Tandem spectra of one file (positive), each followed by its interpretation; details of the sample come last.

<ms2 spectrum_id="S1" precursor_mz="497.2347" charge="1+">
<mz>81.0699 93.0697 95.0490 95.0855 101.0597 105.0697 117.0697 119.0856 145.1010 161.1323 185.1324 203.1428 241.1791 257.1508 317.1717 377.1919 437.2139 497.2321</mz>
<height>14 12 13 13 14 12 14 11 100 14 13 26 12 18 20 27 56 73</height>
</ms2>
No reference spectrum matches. Tentative formulas, best first: C23H38NaO10+ 0.10. Losses from the precursor: C2H4O2 to 437.2139, C6H12O6 to 317.1717. Low-mass fragments fit 161.1323 C12H17+, 145.1010 C11H13+, 119.0856 C9H11+, 117.0697 C9H9+, 105.0697 C8H9+, 101.0597 C5H9O2+, 95.0855 C7H11+, 95.0490 C6H7O+, 93.0697 C7H9+, 81.0699 C6H9+. Eluted at 297 s.

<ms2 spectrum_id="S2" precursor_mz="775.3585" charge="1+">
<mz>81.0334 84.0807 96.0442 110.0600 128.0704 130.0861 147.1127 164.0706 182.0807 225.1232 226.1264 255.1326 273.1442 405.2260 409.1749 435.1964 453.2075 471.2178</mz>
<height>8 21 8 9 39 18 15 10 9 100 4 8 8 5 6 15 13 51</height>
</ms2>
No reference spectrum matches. Formula: undetermined. Low-mass fragments fit 147.1127 C6H15N2O2+, 130.0861 C6H12NO2+, 128.0704 C6H10NO2+, 110.0600 C6H8NO+, 96.0442 C5H6NO+, 84.0807 C5H10N+, 81.0334 C5H5O+. Commonly read as 84.0807 (lysine or pipecolate immonium), though other structures fit. Eluted at 143 s.

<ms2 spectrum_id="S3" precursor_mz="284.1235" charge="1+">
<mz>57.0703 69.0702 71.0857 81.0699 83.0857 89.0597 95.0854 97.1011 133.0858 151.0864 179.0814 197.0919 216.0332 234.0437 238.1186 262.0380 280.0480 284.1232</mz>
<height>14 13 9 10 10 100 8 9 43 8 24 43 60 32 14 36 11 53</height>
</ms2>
C12H18N3O5+; most likely C12H17N3O5 as [M+H]+. No structure assigned. Likely class: Carboxylic acids and derivatives. A better scan would help confirm this. Eluted at 162 s.
Assigned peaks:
  57.0703 = C4H9+
  69.0702 = C5H9+
  71.0857 = C5H11+
  81.0699 = C6H9+
  83.0857 = C6H11+
  89.0597 = C4H9O2+
  95.0854 = C7H11+
  97.1011 = C7H13+
  151.0864 = C8H11N2O+
  179.0814 = C9H11N2O2+
  197.0919 = C9H13N2O3+
  238.1186 = C11H16N3O3+
  284.1232 = precursor

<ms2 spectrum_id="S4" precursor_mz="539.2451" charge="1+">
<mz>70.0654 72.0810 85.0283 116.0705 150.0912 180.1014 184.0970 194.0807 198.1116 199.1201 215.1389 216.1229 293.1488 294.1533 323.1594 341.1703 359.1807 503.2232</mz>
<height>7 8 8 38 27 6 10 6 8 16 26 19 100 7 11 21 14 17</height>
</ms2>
C22H39N2O13+; most likely C22H38N2O13 as [M+H]+. No structure assigned. Eluted at 34 s.
Assigned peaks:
  70.0654 = C4H8N+
  72.0810 = C4H10N+
  85.0283 = C4H5O2+
  116.0705 = C5H10NO2+
  150.0912 = C9H12NO+
  180.1014 = C10H14NO2+
  184.0970 = C9H14NO3+
  194.0807 = C10H12NO3+
  198.1116 = C10H16NO3+
  215.1389 = C10H19N2O3+
  216.1229 = C10H18NO4+
  293.1488 = C15H21N2O4+
  341.1703 = C16H25N2O6+
  359.1807 = C16H27N2O7+
  503.2232 = C22H35N2O11+

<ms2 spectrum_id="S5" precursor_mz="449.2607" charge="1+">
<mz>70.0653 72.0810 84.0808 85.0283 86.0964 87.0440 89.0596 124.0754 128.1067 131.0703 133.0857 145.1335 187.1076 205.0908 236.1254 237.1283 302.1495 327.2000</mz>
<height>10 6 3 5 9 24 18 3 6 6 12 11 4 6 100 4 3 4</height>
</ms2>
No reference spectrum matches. Formula: undetermined. Low-mass fragments fit 145.1335 C7H17N2O+, 131.0703 C6H11O3+, 89.0596 C4H9O2+, 87.0440 C4H7O2+, 86.0964 C5H12N+, 85.0283 C4H5O2+, 72.0810 C4H10N+, 70.0653 C4H8N+. Commonly read as 89.0596 (polyethylene glycol unit), though other structures fit. Eluted at 142 s.

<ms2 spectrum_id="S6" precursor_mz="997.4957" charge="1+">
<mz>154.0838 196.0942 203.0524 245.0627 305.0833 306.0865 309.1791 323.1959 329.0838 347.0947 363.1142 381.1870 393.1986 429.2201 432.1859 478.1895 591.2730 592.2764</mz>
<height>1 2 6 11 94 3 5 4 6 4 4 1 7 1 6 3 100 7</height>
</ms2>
Ion formula probably C44H74N6NaO18+. Another ion of the same compound would help confirm this. Eluted at 104 s.

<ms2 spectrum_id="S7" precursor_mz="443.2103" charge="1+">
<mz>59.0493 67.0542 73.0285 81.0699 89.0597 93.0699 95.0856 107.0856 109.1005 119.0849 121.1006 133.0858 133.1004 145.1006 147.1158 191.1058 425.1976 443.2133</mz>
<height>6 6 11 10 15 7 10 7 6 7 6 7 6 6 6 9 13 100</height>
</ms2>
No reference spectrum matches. Formula: undetermined. Low-mass fragments fit 145.1006 C11H13+, 121.1006 C9H13+, 119.0849 C9H11+, 109.1005 C8H13+, 107.0856 C8H11+, 95.0856 C7H11+, 93.0699 C7H9+, 89.0597 C4H9O2+, 81.0699 C6H9+, 73.0285 C3H5O2+, 67.0542 C5H7+, 59.0493 C3H7O+. Commonly read as 89.0597 (polyethylene glycol unit), though other structures fit. Eluted at 274 s.

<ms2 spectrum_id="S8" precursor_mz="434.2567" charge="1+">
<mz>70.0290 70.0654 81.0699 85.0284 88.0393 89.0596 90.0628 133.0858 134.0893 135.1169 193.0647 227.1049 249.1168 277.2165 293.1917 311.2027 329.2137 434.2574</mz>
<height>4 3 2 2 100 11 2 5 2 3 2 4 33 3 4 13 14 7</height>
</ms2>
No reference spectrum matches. Formula: undetermined. Low-mass fragments fit 89.0596 C4H9O2+, 88.0393 C3H6NO2+. Eluted at 162 s.

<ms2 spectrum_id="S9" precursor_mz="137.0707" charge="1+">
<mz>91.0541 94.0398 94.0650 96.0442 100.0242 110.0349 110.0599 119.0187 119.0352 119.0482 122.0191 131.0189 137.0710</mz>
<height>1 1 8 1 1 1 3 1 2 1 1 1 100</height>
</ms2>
[M]+ of C7H9N2O; best candidate, uncertain: 1-Methylnicotinamide, C[n+]1cccc(C(N)=O)c1. Eluted at 19 s.
Possible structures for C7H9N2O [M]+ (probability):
  1-Methylnicotinamide, C[n+]1cccc(C(N)=O)c1 51%
  other 49%
Assigned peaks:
  94.0650 = C6H8N+
  96.0442 = C5H6NO+
  110.0599 = C6H8NO+
  137.0710 = precursor

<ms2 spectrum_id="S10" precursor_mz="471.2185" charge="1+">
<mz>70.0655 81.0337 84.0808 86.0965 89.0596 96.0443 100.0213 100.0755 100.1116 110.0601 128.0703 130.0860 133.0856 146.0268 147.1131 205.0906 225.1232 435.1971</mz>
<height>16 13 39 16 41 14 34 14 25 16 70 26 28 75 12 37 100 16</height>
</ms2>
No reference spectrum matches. Formula: undetermined. Losses from the precursor: 2 H2O to 435.1971, C12H20O10 to 147.1131. Low-mass fragments fit 130.0860 C6H12NO2+, 128.0703 C6H10NO2+, 110.0601 C6H8NO+, 100.1116 C6H14N+, 100.0755 C5H10NO+, 96.0443 C5H6NO+, 89.0596 C4H9O2+, 86.0965 C5H12N+, 84.0808 C5H10N+, 81.0337 C5H5O+, 70.0655 C4H8N+. Commonly read as 89.0596 (polyethylene glycol unit), 86.0965 (leucine or isoleucine immonium), 84.0808 (lysine or pipecolate immonium), though other structures fit. Eluted at 143 s.

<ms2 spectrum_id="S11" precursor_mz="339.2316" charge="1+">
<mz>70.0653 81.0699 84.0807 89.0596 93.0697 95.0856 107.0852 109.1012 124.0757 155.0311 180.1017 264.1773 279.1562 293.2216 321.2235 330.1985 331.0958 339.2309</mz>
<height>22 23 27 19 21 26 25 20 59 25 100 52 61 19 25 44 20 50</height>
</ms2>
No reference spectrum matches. Formula: undetermined. Low-mass fragments fit 124.0757 C7H10NO+, 109.1012 C8H13+, 107.0852 C8H11+, 95.0856 C7H11+, 93.0697 C7H9+, 89.0596 C4H9O2+, 84.0807 C5H10N+, 81.0699 C6H9+, 70.0653 C4H8N+. Commonly read as 89.0596 (polyethylene glycol unit), 84.0807 (lysine or pipecolate immonium), 70.0653 (proline immonium), though other structures fit. Eluted at 268 s.

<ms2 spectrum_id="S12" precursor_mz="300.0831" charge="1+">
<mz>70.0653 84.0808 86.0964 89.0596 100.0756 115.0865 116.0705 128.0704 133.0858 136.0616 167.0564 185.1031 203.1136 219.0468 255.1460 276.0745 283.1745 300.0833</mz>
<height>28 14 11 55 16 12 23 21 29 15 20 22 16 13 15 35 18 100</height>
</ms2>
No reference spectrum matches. Formula: undetermined. Low-mass fragments fit 136.0616 C5H6N5+, 128.0704 C6H10NO2+, 116.0705 C5H10NO2+, 115.0865 C5H11N2O+, 100.0756 C5H10NO+, 89.0596 C4H9O2+, 86.0964 C5H12N+, 84.0808 C5H10N+, 70.0653 C4H8N+. Commonly read as 136.0616 (protonated adenine), 89.0596 (polyethylene glycol unit), 86.0964 (leucine or isoleucine immonium), though other structures fit. Eluted at 27 s.

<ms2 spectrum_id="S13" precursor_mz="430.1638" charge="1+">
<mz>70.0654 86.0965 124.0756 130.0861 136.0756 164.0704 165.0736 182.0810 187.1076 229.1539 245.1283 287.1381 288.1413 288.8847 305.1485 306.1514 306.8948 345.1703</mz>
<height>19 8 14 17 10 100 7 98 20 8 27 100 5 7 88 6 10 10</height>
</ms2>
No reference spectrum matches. Tentative formulas, best first: C18H28N3O7S+ 0.39. Low-mass fragments fit 136.0756 C8H10NO+, 130.0861 C6H12NO2+, 124.0756 C7H10NO+, 86.0965 C5H12N+, 70.0654 C4H8N+. Commonly read as 70.0654 (proline immonium), though other structures fit. Eluted at 88 s.

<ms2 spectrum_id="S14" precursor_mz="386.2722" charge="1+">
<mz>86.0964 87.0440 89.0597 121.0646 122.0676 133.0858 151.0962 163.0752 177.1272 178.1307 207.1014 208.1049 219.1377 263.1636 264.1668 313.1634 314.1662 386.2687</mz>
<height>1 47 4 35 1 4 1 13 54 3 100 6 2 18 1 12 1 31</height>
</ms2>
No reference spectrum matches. Tentative formulas, best first: C21H40NO3S+ 0.38. Low-mass fragments fit 121.0646 C8H9O+, 87.0440 C4H7O2+. Eluted at 294 s.

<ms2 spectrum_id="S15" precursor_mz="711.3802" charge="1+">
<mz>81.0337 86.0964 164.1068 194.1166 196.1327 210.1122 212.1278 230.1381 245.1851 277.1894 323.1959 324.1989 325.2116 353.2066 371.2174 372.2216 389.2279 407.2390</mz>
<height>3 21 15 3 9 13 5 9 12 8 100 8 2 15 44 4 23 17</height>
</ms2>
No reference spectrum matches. Formula: undetermined. Low-mass fragments fit 164.1068 C10H14NO+, 86.0964 C5H12N+. Commonly read as 86.0964 (leucine or isoleucine immonium), though other structures fit. Eluted at 119 s.

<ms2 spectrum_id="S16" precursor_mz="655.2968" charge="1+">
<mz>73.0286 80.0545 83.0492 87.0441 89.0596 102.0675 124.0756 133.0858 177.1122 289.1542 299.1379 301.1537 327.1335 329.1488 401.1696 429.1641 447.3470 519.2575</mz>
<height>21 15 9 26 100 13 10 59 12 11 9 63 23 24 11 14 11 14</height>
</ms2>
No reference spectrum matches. Formula: undetermined. Low-mass fragments fit 124.0756 C7H10NO+, 89.0596 C4H9O2+, 87.0441 C4H7O2+, 83.0492 C5H7O+, 73.0286 C3H5O2+. Commonly read as 89.0596 (polyethylene glycol unit), though other structures fit. Eluted at 275 s.

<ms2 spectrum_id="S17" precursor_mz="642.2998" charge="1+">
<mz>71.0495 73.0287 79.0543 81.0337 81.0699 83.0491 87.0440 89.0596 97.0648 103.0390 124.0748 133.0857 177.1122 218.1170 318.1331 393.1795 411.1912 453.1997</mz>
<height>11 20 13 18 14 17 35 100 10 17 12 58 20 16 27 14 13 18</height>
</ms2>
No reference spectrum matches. Tentative formulas, best first: C31H49NO11P+ 0.26. Low-mass fragments fit 103.0390 C4H7O3+, 97.0648 C6H9O+, 89.0596 C4H9O2+, 87.0440 C4H7O2+, 83.0491 C5H7O+, 81.0699 C6H9+, 81.0337 C5H5O+, 79.0543 C6H7+, 73.0287 C3H5O2+, 71.0495 C4H7O+. Commonly read as 89.0596 (polyethylene glycol unit), though other structures fit. Eluted at 232 s.

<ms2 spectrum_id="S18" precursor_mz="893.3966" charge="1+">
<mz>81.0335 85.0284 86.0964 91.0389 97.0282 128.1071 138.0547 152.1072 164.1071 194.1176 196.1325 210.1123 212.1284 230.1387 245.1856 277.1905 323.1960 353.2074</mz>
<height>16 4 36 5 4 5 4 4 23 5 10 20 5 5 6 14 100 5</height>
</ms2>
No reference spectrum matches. Formula: undetermined. Low-mass fragments fit 164.1071 C10H14NO+, 128.1071 C7H14NO+, 86.0964 C5H12N+, 81.0335 C5H5O+. Commonly read as 86.0964 (leucine or isoleucine immonium), though other structures fit. Eluted at 143 s.

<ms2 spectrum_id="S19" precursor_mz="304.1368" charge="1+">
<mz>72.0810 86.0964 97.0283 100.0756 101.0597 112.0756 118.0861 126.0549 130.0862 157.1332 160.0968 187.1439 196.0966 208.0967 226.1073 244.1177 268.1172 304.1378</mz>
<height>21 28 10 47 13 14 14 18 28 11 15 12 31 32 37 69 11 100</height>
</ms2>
Ion formula probably C13H22NO7+. Eluted at 31 s.
Assigned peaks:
  72.0810 = C4H10N+
  86.0964 = C5H12N+
  97.0283 = C5H5O2+
  100.0756 = C5H10NO+
  101.0597 = C5H9O2+
  112.0756 = C6H10NO+
  118.0861 = C5H12NO2+
  126.0549 = C6H8NO2+
  130.0862 = C6H12NO2+
  160.0968 = C7H14NO3+
  196.0966 = C10H14NO3+
  208.0967 = C11H14NO3+
  226.1073 = C11H16NO4+
  244.1177 = C11H18NO5+
  268.1172 = C13H18NO5+
  304.1378 = precursor

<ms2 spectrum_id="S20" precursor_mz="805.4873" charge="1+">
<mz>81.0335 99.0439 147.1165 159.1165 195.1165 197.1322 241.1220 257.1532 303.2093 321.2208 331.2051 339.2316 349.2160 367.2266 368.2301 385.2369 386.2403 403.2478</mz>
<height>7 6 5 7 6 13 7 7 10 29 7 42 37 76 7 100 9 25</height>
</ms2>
Ion formula probably C48H69O10+. Another ion of the same compound would help confirm this. Eluted at 266 s.
Assigned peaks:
  81.0335 = C5H5O+
  99.0439 = C5H7O2+
  147.1165 = C11H15+
  159.1165 = C12H15+
  195.1165 = C15H15+
  197.1322 = C15H17+
  241.1220 = C16H17O2+
  257.1532 = C17H21O2+
  303.2093 = C23H27+
  321.2208 = C23H29O+
  331.2051 = C24H27O+
  339.2316 = C23H31O2+
  349.2160 = C24H29O2+
  367.2266 = C24H31O3+
  385.2369 = C24H33O4+
  403.2478 = C24H35O5+

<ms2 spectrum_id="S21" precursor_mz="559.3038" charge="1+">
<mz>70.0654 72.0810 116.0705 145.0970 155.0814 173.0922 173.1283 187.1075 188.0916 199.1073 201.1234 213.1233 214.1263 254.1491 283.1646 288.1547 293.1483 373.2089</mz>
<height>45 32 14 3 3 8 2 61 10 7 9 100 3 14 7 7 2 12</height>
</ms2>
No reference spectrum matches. Formula: undetermined. Low-mass fragments fit 173.0922 C7H13N2O3+, 116.0705 C5H10NO2+, 72.0810 C4H10N+, 70.0654 C4H8N+. Commonly read as 70.0654 (proline immonium), though other structures fit. Eluted at 57 s.

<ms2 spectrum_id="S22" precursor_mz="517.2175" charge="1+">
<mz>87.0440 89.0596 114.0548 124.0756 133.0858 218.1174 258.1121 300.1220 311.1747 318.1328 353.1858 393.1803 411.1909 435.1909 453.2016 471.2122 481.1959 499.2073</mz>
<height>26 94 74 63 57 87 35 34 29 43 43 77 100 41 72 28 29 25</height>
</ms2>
Ion formula probably C26H33N2O9+. Eluted at 207 s.
Assigned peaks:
  87.0440 = C4H7O2+
  89.0596 = C4H9O2+
  114.0548 = C5H8NO2+
  124.0756 = C7H10NO+
  218.1174 = C13H16NO2+
  258.1121 = C15H16NO3+
  300.1220 = C17H18NO4+
  311.1747 = C19H23N2O2+
  318.1328 = C17H20NO5+
  353.1858 = C21H25N2O3+
  393.1803 = C23H25N2O4+
  411.1909 = C23H27N2O5+
  435.1909 = C25H27N2O5+
  453.2016 = C25H29N2O6+
  471.2122 = C25H31N2O7+
  481.1959 = C26H29N2O7+
  499.2073 = C26H31N2O8+

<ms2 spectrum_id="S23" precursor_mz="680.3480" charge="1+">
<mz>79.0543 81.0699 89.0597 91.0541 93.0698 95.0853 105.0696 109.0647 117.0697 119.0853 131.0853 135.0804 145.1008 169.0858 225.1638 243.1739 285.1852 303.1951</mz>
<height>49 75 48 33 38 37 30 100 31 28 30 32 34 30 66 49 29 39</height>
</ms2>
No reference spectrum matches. Tentative formulas, best first: C31H54NO15+ 0.71. If right, neutral C31H50O15, [M+NH4]+. If C31H54NO15+: main product ions: 303.1951 C19H27O3+, 285.1852 C19H25O2+, 243.1739 C17H23O+, 225.1638 C17H21+, 169.0858 C9H13O3+, 145.1008 C11H13+, 135.0804 C9H11O+, 131.0853 C10H11+, 119.0853 C9H11+, 117.0697 C9H9+, 109.0647 C7H9O+, 105.0696 C8H9+, 95.0853 C7H11+, 93.0698 C7H9+, 91.0541 C7H7+, 89.0597 C4H9O2+, 81.0699 C6H9+, 79.0543 C6H7+. Eluted at 314 s.

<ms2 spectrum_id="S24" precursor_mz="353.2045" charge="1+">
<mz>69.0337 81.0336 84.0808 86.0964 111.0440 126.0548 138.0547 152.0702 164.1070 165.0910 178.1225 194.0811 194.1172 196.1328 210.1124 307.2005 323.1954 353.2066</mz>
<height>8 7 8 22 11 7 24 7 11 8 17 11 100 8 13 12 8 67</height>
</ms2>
Ion formula probably C18H29N2O5+. Eluted at 109 s.
Assigned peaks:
  69.0337 = C4H5O+
  81.0336 = C5H5O+
  84.0808 = C5H10N+
  86.0964 = C5H12N+
  111.0440 = C6H7O2+
  126.0548 = C6H8NO2+
  138.0547 = C7H8NO2+
  152.0702 = C8H10NO2+
  164.1070 = C10H14NO+
  165.0910 = C10H13O2+
  178.1225 = C11H16NO+
  194.0811 = C10H12NO3+
  194.1172 = C11H16NO2+
  196.1328 = C11H18NO2+
  210.1124 = C11H16NO3+
  307.2005 = C17H27N2O3+
  323.1954 = C17H27N2O4+
  353.2066 = precursor

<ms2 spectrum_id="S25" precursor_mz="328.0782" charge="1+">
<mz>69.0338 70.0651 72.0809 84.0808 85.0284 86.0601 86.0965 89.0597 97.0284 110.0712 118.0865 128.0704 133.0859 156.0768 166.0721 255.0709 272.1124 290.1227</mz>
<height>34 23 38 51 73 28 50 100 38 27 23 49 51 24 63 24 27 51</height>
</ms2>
Ion formula probably C12H19KNO7+. Another ion of the same compound would help confirm this. Eluted at 21 s.
Assigned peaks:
  69.0338 = C4H5O+
  70.0651 = C4H8N+
  72.0809 = C4H10N+
  84.0808 = C5H10N+
  85.0284 = C4H5O2+
  86.0601 = C4H8NO+
  86.0965 = C5H12N+
  89.0597 = C4H9O2+
  97.0284 = C5H5O2+
  118.0865 = C5H12NO2+
  128.0704 = C6H10NO2+
  272.1124 = C12H18NO6+

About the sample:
Species: Homo sapiens
Acquired on: Q Exactive
Study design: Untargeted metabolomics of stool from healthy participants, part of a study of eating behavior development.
Sample: clinical group: healthy; extract: ethanol-water (9:1); method: C18 RP-UHPLC, Q Exactive, positive mode; material: stool
Study: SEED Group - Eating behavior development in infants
Keywords: Metabolomics
Accession: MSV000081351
